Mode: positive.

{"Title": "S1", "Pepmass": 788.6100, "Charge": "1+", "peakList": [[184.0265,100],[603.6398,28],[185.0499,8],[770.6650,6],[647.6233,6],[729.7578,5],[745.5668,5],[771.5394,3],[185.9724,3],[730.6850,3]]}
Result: Tentative composition C44H87NO8P+. A better scan would help confirm this. Estimated probability 0.72. RT = 85.3 min.
Assigned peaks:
  603.6398 C42H83O+
  745.5668 C42H82O8P+ (loss of C2H5N)

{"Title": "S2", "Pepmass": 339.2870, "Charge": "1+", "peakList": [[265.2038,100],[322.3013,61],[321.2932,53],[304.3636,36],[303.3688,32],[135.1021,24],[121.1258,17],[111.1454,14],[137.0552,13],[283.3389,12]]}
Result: The ion is C21H39O3+. A better scan would help confirm this. Some main peaks are unassigned, so the spectrum may be mixed. RT = 85.3 min

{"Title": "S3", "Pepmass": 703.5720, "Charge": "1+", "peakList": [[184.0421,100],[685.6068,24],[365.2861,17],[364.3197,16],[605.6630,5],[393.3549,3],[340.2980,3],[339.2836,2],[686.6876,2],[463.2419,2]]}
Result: Formula candidates: C39H80N2O6P+ (score 0.08, explains 65%). RT = 85.3 min

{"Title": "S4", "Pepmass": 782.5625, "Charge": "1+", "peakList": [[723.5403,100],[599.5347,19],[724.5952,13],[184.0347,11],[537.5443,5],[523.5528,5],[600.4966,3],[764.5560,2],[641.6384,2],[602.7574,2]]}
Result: The ion is C42H82NNaO8P+. A better scan would help confirm this. Some main peaks are unassigned, so the spectrum may be mixed. RT = 85.5 min

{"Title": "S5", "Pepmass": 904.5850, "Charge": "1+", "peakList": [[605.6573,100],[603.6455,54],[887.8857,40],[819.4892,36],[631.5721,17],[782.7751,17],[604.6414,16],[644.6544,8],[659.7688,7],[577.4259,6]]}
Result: Tentative composition C47H87NO13P+. A better scan would help confirm this. RT = 85.6 min

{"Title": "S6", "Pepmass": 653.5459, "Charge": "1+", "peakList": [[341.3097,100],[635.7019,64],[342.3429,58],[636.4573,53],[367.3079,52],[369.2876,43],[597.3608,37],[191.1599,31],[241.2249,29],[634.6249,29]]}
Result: Unassigned. RT = 85.7 min

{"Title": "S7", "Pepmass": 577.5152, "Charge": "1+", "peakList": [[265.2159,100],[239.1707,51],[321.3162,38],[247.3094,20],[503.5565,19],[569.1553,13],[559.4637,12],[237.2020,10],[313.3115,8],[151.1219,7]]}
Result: Tentative composition C37H69O4+. A better scan would help confirm this. Estimated probability 0.84. RT = 85.8 min.
Assigned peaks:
  265.2159 C17H29O2+
  313.3115 C20H41O2+
  321.3162 C22H41O+

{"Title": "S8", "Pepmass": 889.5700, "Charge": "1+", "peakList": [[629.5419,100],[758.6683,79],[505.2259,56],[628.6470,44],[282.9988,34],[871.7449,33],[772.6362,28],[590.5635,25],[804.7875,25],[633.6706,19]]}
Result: Tentative composition C47H84O13P+. The selected precursor is its M+2 isotope peak. RT = 86.0 min

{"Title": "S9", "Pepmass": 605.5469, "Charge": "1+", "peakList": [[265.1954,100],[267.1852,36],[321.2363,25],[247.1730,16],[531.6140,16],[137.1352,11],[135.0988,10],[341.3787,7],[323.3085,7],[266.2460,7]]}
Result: The ion is C39H73O4+. A better scan would help confirm this. RT = 86.1 min

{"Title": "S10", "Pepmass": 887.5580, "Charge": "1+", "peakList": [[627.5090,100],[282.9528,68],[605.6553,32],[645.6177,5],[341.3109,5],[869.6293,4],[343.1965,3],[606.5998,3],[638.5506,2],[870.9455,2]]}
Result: Probably PI 38:4, C47H83O13P, as [M+H]+. A better scan would help confirm this. Estimated probability 0.79. RT = 86.1 min.
Assigned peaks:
  645.6177 C43H81O3+

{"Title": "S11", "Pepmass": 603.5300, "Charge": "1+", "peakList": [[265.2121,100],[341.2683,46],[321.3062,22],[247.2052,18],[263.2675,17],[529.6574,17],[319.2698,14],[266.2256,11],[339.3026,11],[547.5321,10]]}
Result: Tentative composition C39H71O4+. Estimated probability 0.83. RT = 86.2 min.
Assigned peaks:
  247.2052 C17H27O+
  265.2121 C17H29O2+
  341.2683 C20H37O4+

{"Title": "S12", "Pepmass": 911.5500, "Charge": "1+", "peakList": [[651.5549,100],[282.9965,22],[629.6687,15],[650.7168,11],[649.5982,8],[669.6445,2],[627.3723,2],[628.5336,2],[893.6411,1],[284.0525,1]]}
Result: Probably PI 38:3, C47H85O13P, as [M+Na]+. A better scan would help confirm this. Estimated probability 0.77. RT = 86.2 min

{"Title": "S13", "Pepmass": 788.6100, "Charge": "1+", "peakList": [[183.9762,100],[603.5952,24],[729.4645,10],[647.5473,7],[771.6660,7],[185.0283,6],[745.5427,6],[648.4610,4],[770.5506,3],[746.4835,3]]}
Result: Tentative composition C44H87NO8P+. A better scan would help confirm this. Estimated probability 0.72. RT = 86.3 min

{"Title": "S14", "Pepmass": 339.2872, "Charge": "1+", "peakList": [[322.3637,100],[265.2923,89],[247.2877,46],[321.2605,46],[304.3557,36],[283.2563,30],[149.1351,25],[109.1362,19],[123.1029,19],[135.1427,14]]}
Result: The ion is C21H39O3+. A better scan would help confirm this. Some main peaks are unassigned, so the spectrum may be mixed. RT = 86.4 min

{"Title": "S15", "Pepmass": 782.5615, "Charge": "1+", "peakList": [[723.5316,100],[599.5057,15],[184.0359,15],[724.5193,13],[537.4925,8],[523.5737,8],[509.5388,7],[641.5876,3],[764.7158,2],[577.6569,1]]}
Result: Probably PC 34:1, C42H82NO8P, as [M+Na]+. A better scan would help confirm this. Estimated probability 0.83. RT = 86.6 min.
Assigned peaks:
  523.5737 C36H75O+
  537.4925 C36H66NaO+

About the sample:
Organism or sample type: Homo sapiens
MS platform: LTQ Orbitrap Velos
Preparation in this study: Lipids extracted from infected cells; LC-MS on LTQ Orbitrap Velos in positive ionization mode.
Time: 36 h post-infection
Method: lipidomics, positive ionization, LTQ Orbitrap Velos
Treatment: icSARS-CoV delta ORF6 mutant infection
Dose: MOI 5
Material: cells
Strain: 2B4
Dataset: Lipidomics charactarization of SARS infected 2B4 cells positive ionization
